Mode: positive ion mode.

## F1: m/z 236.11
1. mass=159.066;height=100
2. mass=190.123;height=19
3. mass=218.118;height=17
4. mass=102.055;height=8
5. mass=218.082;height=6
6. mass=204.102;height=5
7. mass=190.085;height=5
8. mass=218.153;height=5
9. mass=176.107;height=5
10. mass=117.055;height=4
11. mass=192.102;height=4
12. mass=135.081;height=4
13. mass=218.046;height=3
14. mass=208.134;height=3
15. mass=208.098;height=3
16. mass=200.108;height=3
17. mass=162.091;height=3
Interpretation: No confident formula. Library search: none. Retention 2.7 min.

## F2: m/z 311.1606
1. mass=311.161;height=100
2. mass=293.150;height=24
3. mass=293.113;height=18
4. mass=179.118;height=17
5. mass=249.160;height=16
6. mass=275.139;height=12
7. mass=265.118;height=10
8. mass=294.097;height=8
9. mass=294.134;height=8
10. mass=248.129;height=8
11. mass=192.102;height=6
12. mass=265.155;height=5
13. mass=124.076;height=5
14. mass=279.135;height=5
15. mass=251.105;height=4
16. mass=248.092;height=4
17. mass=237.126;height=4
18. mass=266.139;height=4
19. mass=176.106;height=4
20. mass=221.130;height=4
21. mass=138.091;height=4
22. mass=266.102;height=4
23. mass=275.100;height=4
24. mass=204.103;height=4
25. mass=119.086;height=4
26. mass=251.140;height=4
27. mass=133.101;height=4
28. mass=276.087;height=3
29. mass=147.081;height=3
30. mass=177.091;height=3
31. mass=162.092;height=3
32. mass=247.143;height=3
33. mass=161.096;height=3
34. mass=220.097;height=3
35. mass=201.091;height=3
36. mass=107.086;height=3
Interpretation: Low-mass fragments fit 138.091 C8H12NO+, 133.101 C10H13+, 124.076 C7H10NO+, 119.086 C9H11+, 107.086 C8H11+. No confident formula. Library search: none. Retention 2.8 min.

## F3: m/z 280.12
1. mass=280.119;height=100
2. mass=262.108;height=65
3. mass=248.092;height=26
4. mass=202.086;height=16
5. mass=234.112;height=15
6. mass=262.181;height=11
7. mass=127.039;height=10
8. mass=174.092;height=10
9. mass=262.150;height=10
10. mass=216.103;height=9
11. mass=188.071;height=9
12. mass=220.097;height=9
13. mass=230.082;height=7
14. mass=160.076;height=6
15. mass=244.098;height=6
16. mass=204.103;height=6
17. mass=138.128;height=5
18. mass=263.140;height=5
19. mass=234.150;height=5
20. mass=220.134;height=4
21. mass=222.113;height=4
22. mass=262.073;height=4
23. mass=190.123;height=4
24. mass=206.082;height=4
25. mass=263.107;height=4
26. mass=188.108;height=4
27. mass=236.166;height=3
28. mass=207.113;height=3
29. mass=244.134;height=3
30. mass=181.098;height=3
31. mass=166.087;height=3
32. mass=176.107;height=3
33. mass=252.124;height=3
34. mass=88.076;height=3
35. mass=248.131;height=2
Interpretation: Low-mass fragments fit 138.128 C9H16N+, 127.039 C6H7O3+. No confident formula. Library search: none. Retention 2.6 min.

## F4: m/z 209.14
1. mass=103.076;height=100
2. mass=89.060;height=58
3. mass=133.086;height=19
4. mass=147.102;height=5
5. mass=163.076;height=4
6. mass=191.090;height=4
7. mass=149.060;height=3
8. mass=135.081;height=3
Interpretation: Low-mass fragments fit 133.086 C6H13O3+, 103.076 C5H11O2+, 89.060 C4H9O2+. Often a marker: 133.086 (polyethylene glycol unit), 89.060 (polyethylene glycol unit); isomers are possible. No confident formula. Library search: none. Retention 2.8 min.

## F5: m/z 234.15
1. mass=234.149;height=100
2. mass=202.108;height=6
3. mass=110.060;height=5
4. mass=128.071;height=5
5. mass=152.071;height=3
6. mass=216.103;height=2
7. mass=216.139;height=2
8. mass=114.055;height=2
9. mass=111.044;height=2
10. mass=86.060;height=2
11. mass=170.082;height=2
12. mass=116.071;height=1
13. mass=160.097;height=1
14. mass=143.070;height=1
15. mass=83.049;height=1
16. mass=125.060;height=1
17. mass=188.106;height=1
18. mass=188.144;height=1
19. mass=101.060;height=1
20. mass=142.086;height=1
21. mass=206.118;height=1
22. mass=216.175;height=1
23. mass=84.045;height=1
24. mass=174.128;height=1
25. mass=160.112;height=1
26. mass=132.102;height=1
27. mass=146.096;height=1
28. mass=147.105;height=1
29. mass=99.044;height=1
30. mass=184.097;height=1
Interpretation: Low-mass fragments fit 174.128 C12H16N+, 160.112 C11H14N+, 152.071 C8H10NO2+, 146.096 C10H12N+, 142.086 C7H12NO2+, 128.071 C6H10NO2+, 125.060 C7H9O2+, 116.071 C5H10NO2+, 114.055 C5H8NO2+, 111.044 C6H7O2+, 110.060 C6H8NO+, 101.060 C5H9O2+, 99.044 C5H7O2+, 86.060 C4H8NO+, 84.045 C4H6NO+, 83.049 C5H7O+. No confident formula. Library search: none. Retention 2.7 min.

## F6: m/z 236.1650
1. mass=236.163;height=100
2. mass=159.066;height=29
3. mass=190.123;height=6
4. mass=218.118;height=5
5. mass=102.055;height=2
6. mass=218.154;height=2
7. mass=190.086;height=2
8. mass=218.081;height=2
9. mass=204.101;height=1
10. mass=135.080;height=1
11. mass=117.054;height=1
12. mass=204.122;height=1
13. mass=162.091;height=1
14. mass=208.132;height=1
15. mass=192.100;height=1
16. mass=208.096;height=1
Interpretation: Low-mass fragments fit 102.055 C4H8NO2+. No confident formula. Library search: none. Retention 2.7 min.

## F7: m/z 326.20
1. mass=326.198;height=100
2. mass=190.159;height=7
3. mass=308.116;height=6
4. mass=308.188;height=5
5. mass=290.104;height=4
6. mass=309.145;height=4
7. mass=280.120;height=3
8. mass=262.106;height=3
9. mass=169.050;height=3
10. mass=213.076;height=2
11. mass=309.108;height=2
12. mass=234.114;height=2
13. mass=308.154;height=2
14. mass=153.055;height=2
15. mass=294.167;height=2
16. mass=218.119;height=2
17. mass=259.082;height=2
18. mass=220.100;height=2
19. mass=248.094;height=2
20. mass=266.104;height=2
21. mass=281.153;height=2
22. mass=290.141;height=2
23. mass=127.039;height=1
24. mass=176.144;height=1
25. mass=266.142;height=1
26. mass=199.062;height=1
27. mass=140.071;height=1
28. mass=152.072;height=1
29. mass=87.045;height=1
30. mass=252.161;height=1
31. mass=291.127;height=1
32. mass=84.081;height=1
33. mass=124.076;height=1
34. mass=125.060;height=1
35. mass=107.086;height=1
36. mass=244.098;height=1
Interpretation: Low-mass fragments fit 125.060 C7H9O2+, 124.076 C7H10NO+, 107.086 C8H11+, 87.045 C4H7O2+, 84.081 C5H10N+. Often a marker: 84.081 (lysine or pipecolate immonium); isomers are possible. No confident formula. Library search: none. Retention 2.6 min.

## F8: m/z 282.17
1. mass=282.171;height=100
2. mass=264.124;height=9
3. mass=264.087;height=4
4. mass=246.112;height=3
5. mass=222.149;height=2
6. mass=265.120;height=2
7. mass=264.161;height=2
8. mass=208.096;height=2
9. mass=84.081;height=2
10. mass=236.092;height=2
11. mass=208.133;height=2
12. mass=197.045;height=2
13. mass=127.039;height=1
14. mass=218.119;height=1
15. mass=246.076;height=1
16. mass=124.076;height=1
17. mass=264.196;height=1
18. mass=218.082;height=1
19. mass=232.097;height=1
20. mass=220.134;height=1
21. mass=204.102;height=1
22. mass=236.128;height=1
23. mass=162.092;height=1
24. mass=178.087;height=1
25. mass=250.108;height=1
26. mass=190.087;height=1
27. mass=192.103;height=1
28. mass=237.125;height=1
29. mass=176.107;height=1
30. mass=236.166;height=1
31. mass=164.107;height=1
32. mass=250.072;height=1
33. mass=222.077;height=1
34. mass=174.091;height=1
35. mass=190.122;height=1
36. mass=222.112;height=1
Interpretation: Low-mass fragments fit 164.107 C10H14NO+, 127.039 C6H7O3+, 124.076 C7H10NO+, 84.081 C5H10N+. Often a marker: 84.081 (lysine or pipecolate immonium); isomers are possible. No confident formula. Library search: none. Retention 2.7 min.

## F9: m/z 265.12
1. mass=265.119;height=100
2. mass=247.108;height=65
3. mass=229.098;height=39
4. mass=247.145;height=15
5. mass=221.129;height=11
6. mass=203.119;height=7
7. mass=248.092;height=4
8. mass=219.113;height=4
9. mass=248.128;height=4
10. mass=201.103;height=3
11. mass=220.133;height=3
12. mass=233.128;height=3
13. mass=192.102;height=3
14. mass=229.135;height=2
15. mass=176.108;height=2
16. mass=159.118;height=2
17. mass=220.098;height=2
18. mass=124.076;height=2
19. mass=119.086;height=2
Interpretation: No confident formula. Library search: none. Retention 2.7 min.

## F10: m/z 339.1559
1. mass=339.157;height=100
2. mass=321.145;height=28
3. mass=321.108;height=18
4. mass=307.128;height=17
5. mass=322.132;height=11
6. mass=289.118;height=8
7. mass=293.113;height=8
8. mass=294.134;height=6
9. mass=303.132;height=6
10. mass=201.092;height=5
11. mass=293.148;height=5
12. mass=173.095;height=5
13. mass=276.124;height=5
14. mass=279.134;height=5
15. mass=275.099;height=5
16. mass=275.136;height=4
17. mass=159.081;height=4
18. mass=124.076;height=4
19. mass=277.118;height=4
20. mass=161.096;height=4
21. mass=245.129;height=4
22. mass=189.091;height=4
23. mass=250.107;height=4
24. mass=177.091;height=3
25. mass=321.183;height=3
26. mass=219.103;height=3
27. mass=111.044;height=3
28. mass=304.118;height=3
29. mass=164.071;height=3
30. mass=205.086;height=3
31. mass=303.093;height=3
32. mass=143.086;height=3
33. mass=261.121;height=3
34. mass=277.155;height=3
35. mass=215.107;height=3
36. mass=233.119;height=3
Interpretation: Low-mass fragments fit 143.086 C11H11+, 124.076 C7H10NO+, 111.044 C6H7O2+. No confident formula. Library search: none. Retention 2.6 min.

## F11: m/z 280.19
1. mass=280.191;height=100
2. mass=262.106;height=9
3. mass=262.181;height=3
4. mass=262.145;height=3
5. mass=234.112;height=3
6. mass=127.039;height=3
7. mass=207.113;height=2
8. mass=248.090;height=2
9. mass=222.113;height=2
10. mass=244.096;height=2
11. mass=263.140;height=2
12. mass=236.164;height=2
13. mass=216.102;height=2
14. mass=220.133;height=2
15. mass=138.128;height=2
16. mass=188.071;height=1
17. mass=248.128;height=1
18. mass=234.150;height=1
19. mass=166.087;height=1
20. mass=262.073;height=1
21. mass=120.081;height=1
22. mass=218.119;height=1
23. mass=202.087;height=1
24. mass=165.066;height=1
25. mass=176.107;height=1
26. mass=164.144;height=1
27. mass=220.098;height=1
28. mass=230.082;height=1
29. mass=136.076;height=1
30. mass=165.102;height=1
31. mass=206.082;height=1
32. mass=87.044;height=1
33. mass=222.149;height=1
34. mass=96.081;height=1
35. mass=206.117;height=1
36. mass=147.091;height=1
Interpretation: Low-mass fragments fit 164.144 C11H18N+, 138.128 C9H16N+, 136.076 C8H10NO+, 127.039 C6H7O3+, 120.081 C8H10N+, 96.081 C6H10N+, 87.044 C4H7O2+. No confident formula. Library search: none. Retention 2.7 min.

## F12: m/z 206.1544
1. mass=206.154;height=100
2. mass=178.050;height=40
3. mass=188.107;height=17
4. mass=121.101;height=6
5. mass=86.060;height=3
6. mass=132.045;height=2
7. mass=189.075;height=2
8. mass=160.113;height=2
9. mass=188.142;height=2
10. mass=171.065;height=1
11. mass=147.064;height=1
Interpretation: Low-mass fragments fit 121.101 C9H13+, 86.060 C4H8NO+. No confident formula. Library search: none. Retention 2.6 min.

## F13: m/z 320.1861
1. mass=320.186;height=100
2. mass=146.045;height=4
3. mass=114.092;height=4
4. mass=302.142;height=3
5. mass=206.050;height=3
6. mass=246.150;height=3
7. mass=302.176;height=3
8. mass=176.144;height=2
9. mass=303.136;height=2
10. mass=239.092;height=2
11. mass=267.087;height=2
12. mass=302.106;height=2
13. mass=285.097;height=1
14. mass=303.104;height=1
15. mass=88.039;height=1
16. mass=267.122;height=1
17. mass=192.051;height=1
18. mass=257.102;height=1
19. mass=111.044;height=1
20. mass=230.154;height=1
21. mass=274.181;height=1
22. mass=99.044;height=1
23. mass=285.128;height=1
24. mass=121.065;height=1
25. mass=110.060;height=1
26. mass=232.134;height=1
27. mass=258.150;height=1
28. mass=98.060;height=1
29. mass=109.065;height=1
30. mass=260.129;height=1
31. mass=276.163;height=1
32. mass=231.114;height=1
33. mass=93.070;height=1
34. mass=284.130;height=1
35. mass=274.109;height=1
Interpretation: Low-mass fragments fit 114.092 C6H12NO+, 111.044 C6H7O2+, 110.060 C6H8NO+, 109.065 C7H9O+, 99.044 C5H7O2+, 98.060 C5H8NO+, 93.070 C7H9+, 88.039 C3H6NO2+. No confident formula. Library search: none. Retention 2.6 min.

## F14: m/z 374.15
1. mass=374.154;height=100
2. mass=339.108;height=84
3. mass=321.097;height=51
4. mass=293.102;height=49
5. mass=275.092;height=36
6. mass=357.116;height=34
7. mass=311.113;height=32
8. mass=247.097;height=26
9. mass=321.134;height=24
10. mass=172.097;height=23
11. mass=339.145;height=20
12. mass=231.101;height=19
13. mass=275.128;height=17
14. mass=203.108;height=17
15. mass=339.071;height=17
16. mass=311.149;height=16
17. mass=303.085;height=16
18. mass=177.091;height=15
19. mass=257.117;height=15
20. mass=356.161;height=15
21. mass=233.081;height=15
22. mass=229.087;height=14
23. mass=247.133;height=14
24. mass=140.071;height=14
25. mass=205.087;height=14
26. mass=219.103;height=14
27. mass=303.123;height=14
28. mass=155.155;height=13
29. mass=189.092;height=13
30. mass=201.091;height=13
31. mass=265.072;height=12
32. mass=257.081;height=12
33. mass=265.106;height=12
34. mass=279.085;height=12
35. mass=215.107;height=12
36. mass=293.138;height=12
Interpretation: Reads as calcium adduct ion (CaC15H28NO7+). Retention 2.7 min.

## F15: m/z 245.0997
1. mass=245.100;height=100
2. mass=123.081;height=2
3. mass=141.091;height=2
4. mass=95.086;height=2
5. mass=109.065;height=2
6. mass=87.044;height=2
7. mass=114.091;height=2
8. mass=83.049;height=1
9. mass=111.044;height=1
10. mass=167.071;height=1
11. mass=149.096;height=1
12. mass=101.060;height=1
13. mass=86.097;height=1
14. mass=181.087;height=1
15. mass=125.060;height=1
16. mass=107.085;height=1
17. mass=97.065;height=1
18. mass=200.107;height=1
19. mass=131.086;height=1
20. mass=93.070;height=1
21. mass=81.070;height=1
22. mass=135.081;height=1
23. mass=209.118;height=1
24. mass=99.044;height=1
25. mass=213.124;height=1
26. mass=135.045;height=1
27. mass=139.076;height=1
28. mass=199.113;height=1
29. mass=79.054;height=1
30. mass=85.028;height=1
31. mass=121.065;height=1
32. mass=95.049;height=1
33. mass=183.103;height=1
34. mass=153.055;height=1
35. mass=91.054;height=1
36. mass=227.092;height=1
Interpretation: Low-mass fragments fit 135.081 C9H11O+, 131.086 C10H11+, 121.065 C8H9O+, 114.091 C6H12NO+, 109.065 C7H9O+, 107.085 C8H11+, 101.060 C5H9O2+, 95.086 C7H11+, 95.049 C6H7O+, 93.070 C7H9+, 91.054 C7H7+, 87.044 C4H7O2+, 86.097 C5H12N+, 83.049 C5H7O+, 81.070 C6H9+, 79.054 C6H7+. Often a marker: 91.054 (benzyl or tropylium), 86.097 (leucine or isoleucine immonium); isomers are possible. No confident formula. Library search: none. Retention 2.8 min.

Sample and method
Source given for the study: environmental samples
Mass spectrometer: Q Exactive
Extract: solid-phase extraction (PPL)
Material: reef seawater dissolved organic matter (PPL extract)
Setting: coral reef, Moorea
Dataset: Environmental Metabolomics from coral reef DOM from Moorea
